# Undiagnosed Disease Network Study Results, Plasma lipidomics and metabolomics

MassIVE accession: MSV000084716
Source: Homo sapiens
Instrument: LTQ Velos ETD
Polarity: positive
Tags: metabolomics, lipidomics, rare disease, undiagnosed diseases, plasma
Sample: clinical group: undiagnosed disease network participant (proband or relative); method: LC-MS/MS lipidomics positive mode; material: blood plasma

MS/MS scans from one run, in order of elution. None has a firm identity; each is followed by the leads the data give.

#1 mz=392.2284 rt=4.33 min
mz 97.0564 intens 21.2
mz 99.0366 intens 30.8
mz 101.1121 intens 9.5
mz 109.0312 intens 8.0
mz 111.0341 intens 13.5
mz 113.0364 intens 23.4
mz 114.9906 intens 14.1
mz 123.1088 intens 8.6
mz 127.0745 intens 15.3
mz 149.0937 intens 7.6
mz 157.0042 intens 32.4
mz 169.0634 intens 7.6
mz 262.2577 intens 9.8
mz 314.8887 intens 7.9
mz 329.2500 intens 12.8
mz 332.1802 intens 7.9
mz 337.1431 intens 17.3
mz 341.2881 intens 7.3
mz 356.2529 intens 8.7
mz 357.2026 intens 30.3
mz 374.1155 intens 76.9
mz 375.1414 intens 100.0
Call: Tentative composition C18H34NO8+. A better scan would help confirm this. Some main peaks are unassigned, so the spectrum may be mixed.

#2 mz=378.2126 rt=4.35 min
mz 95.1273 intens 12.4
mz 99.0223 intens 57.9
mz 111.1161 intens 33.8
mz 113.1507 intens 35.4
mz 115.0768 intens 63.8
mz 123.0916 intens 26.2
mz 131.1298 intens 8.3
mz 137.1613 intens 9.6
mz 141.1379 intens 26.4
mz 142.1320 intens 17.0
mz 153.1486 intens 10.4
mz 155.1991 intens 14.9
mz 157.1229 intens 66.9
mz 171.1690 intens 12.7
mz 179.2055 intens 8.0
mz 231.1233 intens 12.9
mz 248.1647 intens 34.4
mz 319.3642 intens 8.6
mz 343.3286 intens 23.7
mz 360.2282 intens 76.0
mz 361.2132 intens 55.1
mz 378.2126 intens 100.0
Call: Tentative composition C17H32NO8+. A better scan would help confirm this.

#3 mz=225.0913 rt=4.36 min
mz 105.0335 intens 6.2 <C7H5O+>
mz 165.0701 intens 24.8 <C13H9+ (loss of C2H4O2)>
mz 197.0964 intens 100.0 <C14H13O+ (loss of CO)>
mz 225.0914 intens 60.3 <C15H13O2+ (precursor)>
Call: [M+H-H2O]+ of C15H14O3; best candidate, uncertain: methyl 2-hydroxy-2,2-diphenylacetate, COC(=O)C(O)(c1ccccc1)c1ccccc1. (p = 0.69).
Structure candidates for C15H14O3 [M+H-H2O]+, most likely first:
  69% methyl 2-hydroxy-2,2-diphenylacetate, COC(=O)C(O)(c1ccccc1)c1ccccc1
  31% none of these

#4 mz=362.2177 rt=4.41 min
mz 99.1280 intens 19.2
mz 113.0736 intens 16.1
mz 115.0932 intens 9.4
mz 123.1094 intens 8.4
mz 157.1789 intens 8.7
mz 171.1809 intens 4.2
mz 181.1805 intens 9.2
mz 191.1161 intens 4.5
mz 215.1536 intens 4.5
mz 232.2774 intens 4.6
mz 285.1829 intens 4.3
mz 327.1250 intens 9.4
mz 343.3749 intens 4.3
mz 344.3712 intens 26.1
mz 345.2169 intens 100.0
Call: Tentative composition C17H32NO7+. A better scan would help confirm this.

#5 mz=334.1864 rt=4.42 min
mz 95.0858 intens 33.1 <C7H11+>
mz 97.0646 intens 100.0 <C6H9O+>
mz 99.0439 intens 61.9 <C5H7O2+>
mz 101.0596 intens 62.7 <C5H9O2+>
mz 109.0638 intens 22.0 <C7H9O+>
mz 111.0433 intens 32.7 <C6H7O2+>
mz 113.0599 intens 58.0 <C6H9O2+>
mz 115.0751 intens 69.3 <C6H11O2+>
mz 123.0803 intens 47.5 <C8H11O+>
mz 125.0595 intens 30.3 <C7H9O2+>
mz 131.0704 intens 66.9 <C6H11O3+>
mz 139.0902 intens 20.2
mz 160.0517 intens 21.2 <C10H8O2+•>
mz 169.0861 intens 63.5 <C9H13O3+>
mz 173.2181 intens 20.4
mz 233.9326 intens 22.8
mz 241.8058 intens 25.2
mz 289.1248 intens 20.2
mz 308.9153 intens 21.4
Call: Ion C15H28NO7+, likely [M+NH4]+ of C15H24O7; structure open. A better scan would help confirm this. (p = 0.74)

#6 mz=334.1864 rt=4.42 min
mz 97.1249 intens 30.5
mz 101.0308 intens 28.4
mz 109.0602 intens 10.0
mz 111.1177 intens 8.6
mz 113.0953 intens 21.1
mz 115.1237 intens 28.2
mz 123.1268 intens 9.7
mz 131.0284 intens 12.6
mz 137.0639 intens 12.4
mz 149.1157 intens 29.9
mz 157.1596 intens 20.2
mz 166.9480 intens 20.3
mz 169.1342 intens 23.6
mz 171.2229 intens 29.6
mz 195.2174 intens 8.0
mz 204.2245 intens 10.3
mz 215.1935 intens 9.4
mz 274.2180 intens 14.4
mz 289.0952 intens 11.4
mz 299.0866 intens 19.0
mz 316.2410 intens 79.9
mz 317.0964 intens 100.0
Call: Tentative composition C15H28NO7+. A better scan would help confirm this.

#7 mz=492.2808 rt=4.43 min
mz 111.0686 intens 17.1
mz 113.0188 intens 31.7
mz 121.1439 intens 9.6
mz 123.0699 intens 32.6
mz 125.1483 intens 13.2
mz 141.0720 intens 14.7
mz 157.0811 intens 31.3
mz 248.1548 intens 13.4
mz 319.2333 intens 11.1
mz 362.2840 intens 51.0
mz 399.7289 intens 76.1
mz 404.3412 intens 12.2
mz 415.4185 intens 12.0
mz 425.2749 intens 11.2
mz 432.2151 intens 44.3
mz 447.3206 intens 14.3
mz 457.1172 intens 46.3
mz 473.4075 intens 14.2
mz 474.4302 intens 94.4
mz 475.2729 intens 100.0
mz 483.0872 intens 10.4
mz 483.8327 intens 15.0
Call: Tentative composition C23H42NO10+. A better scan would help confirm this.

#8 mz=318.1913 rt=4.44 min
mz 95.0849 intens 5.8 <C7H11+>
mz 97.0646 intens 45.4 <C6H9O+>
mz 99.0439 intens 100.0 <C5H7O2+>
mz 101.0597 intens 13.0 <C5H9O2+>
mz 109.0648 intens 5.9 <C7H9O+>
mz 111.0805 intens 5.3 <C7H11O+>
mz 113.0595 intens 11.4 <C6H9O2+>
mz 115.0753 intens 33.3 <C6H11O2+>
mz 123.0804 intens 7.2 <C8H11O+>
mz 127.0759 intens 5.3 <C7H11O2+>
mz 137.0964 intens 5.2 <C9H13O+>
mz 141.0907 intens 8.0 <C8H13O2+>
mz 157.0860 intens 42.9 <C8H13O3+>
mz 169.0862 intens 4.6 <C9H13O3+>
mz 318.1889 intens 6.4 <C15H28NO6+ (precursor)>
Call: Ion C15H28NO6+, likely [M+NH4]+ of C15H24O6; structure open. (p = 0.88).
Structure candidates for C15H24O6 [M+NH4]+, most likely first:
  11% CC=COC1C(C2COC(C)(C)O2)OC2OC(C)(C)OC21
  89% none of these

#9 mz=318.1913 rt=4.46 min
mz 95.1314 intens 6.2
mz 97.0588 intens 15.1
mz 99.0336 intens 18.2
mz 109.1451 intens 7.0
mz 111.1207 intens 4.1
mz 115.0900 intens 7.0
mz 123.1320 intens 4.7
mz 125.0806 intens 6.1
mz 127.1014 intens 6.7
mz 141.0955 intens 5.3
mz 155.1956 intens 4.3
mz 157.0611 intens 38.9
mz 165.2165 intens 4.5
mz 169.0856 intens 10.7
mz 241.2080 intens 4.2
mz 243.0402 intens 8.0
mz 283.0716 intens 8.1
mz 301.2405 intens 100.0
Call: The ion is C15H28NO6+. A better scan would help confirm this. Some main peaks are unassigned, so the spectrum may be mixed.

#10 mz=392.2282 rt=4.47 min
mz 95.0497 intens 15.2 <C6H7O+>
mz 97.0645 intens 100.0 <C6H9O+>
mz 99.0437 intens 89.5 <C5H7O2+>
mz 101.0596 intens 43.8 <C5H9O2+>
mz 109.0654 intens 27.6 <C7H9O+>
mz 111.0440 intens 22.5 <C6H7O2+>
mz 113.0600 intens 64.2 <C6H9O2+>
mz 113.1154 intens 17.0
mz 115.0752 intens 53.9 <C6H11O2+>
mz 123.0800 intens 28.8 <C8H11O+>
mz 127.0753 intens 28.2 <C7H11O2+>
mz 131.0704 intens 41.6 <C6H11O3+>
mz 133.8226 intens 16.2
mz 137.0970 intens 18.0 <C9H13O+>
mz 149.0235 intens 30.7 <C8H5O3+>
mz 157.0855 intens 19.8 <C8H13O3+>
mz 173.1114 intens 14.8
mz 179.1089 intens 16.4
mz 197.0458 intens 15.0
mz 224.0029 intens 14.6
mz 336.0480 intens 29.9
mz 374.2369 intens 37.5
Call: Tentative composition C18H34NO8+. (p = 0.64)

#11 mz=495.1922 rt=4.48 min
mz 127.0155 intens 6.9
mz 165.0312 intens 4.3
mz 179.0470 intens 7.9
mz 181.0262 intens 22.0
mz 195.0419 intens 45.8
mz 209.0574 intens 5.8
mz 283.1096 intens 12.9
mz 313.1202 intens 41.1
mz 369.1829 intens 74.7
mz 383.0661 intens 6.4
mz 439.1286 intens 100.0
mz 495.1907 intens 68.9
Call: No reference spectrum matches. Candidate ion formulas, none certain: C21H37O9P2+ (score 0.08, explains 100%). Mass differences fit C4H8 to 439.1286.

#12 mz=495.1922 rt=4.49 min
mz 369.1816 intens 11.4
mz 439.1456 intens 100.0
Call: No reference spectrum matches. Candidate ion formulas, none certain: C25H32N2NaO5S+ (score 0.18, explains 78%).

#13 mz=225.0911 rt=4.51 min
mz 105.0334 intens 6.0 <C7H5O+>
mz 165.0701 intens 22.8 <C13H9+ (loss of C2H4O2)>
mz 197.0964 intens 100.0 <C14H13O+ (loss of CO)>
mz 225.0913 intens 56.1 <C15H13O2+ (precursor)>
Call: [M+H-H2O]+ of C15H14O3; best candidate, uncertain: methyl 2-hydroxy-2,2-diphenylacetate, COC(=O)C(O)(c1ccccc1)c1ccccc1. (p = 0.69).
Structure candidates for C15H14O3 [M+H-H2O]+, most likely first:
  69% methyl 2-hydroxy-2,2-diphenylacetate, COC(=O)C(O)(c1ccccc1)c1ccccc1
  31% none of these

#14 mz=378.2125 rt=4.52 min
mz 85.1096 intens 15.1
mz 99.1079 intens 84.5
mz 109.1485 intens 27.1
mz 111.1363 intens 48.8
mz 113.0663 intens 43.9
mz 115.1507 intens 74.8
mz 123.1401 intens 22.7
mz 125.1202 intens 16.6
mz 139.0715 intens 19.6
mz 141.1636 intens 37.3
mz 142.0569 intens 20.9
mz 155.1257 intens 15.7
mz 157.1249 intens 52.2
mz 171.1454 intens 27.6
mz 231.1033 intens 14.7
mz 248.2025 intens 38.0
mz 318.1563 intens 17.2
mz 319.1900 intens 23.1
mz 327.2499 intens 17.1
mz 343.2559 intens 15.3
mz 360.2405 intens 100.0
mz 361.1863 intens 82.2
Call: Tentative composition C17H32NO8+. A better scan would help confirm this. Some main peaks are unassigned, so the spectrum may be mixed.

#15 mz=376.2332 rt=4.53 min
mz 97.0646 intens 40.2 <C6H9O+>
mz 99.0439 intens 100.0 <C5H7O2+>
mz 99.0807 intens 9.9 <C6H11O+>
mz 101.0599 intens 16.7 <C5H9O2+>
mz 109.0644 intens 12.9 <C7H9O+>
mz 109.1014 intens 7.0 <C8H13+>
mz 111.0440 intens 9.0 <C6H7O2+>
mz 111.0798 intens 9.4 <C7H11O+>
mz 113.0597 intens 28.2 <C6H9O2+>
mz 115.0753 intens 27.4 <C6H11O2+>
mz 121.1013 intens 6.7 <C9H13+>
mz 123.0806 intens 16.7 <C8H11O+>
mz 125.0595 intens 7.6 <C7H9O2+>
mz 127.0754 intens 6.3 <C7H11O2+>
mz 131.0707 intens 8.9 <C6H11O3+>
mz 141.0911 intens 22.3 <C8H13O2+>
mz 142.0991 intens 26.0
mz 157.0862 intens 38.9 <C8H13O3+>
mz 169.0863 intens 13.3 <C9H13O3+>
mz 183.1037 intens 7.0
mz 185.0757 intens 5.9
mz 235.2760 intens 5.5
Call: Ion C18H34NO7+, likely [M+NH4]+ of C18H30O7; structure open. A better scan would help confirm this. (p = 0.70)

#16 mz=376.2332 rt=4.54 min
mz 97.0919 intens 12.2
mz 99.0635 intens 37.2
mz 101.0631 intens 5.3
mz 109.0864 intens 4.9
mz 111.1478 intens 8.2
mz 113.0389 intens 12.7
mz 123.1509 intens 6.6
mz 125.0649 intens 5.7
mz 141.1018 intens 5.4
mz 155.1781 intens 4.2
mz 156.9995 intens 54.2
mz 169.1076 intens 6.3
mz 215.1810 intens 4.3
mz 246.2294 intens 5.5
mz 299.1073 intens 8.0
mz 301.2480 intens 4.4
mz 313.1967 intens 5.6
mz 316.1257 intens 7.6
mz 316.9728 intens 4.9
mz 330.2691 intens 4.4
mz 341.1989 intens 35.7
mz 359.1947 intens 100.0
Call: Tentative composition C18H34NO7+. A better scan would help confirm this.

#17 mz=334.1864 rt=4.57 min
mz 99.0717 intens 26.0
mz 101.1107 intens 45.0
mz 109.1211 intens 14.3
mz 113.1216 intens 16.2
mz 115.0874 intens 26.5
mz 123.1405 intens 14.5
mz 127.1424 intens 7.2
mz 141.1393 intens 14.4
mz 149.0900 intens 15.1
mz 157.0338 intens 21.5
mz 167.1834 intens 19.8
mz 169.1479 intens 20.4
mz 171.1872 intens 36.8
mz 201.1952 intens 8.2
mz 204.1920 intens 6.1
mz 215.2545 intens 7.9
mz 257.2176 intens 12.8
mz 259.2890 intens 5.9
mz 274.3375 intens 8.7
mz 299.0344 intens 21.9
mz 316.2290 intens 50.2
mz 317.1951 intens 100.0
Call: Tentative composition C15H28NO7+. A better scan would help confirm this.

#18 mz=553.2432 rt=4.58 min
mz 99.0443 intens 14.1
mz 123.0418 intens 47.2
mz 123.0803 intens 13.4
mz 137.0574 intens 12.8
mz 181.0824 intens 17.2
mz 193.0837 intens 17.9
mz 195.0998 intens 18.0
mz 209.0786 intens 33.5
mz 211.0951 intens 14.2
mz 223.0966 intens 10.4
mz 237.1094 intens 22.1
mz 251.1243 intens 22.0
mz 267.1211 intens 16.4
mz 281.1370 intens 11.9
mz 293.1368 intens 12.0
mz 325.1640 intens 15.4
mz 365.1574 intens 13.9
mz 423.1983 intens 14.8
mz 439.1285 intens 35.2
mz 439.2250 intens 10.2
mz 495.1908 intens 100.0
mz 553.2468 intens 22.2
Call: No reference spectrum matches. No formula scored well. Small ions: 123.0803 C8H11O+, 99.0443 C5H7O2+.

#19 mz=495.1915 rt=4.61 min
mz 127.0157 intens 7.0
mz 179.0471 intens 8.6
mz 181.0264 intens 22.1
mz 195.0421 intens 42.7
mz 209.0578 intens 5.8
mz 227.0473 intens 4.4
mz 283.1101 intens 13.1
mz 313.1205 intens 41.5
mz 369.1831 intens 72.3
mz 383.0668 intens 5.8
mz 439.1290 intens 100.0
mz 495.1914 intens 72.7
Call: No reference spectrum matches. Candidate ion formulas, none certain: C21H37O9P2+ (score 0.24, explains 100%). Mass differences fit C4H8 to 439.1290.

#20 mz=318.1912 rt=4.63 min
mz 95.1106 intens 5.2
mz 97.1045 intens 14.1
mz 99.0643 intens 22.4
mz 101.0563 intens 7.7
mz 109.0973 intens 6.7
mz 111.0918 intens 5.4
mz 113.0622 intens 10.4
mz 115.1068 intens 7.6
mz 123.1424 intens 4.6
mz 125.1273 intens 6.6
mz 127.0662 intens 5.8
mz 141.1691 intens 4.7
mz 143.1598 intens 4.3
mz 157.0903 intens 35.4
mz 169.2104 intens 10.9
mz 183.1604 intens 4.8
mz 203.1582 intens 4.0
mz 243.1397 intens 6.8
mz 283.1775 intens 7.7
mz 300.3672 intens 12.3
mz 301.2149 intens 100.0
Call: The ion is C15H28NO6+. A better scan would help confirm this. Some main peaks are unassigned, so the spectrum may be mixed.

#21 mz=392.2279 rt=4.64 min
mz 91.1244 intens 14.2
mz 93.0713 intens 18.2
mz 95.0492 intens 22.2 <C6H7O+>
mz 95.0861 intens 23.0 <C7H11+>
mz 97.0646 intens 80.5 <C6H9O+>
mz 99.0440 intens 100.0 <C5H7O2+>
mz 99.0809 intens 22.6 <C6H11O+>
mz 101.0596 intens 29.2 <C5H9O2+>
mz 109.0644 intens 28.5 <C7H9O+>
mz 111.0803 intens 25.3 <C7H11O+>
mz 113.0594 intens 66.2 <C6H9O2+>
mz 115.0754 intens 55.4 <C6H11O2+>
mz 123.0799 intens 30.3 <C8H11O+>
mz 127.0747 intens 35.5 <C7H11O2+>
mz 131.0703 intens 38.0 <C6H11O3+>
mz 141.0909 intens 37.6 <C8H13O2+>
mz 149.0241 intens 25.5 <C8H5O3+>
mz 164.1087 intens 16.9
mz 234.1898 intens 14.7
mz 279.8178 intens 15.8
mz 356.2714 intens 15.6
mz 374.2489 intens 14.6
Call: Tentative composition C18H34NO8+. (p = 0.64)

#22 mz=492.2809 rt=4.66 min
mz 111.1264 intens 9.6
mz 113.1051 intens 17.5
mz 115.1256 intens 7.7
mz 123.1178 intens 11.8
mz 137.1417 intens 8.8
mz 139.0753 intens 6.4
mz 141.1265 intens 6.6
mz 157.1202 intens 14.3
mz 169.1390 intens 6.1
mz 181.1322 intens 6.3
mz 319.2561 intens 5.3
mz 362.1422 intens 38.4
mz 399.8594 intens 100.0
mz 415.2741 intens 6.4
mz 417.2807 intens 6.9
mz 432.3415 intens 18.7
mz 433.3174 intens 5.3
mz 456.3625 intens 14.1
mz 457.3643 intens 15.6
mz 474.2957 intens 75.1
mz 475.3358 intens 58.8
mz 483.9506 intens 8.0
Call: Tentative composition C23H42NO10+. A better scan would help confirm this.
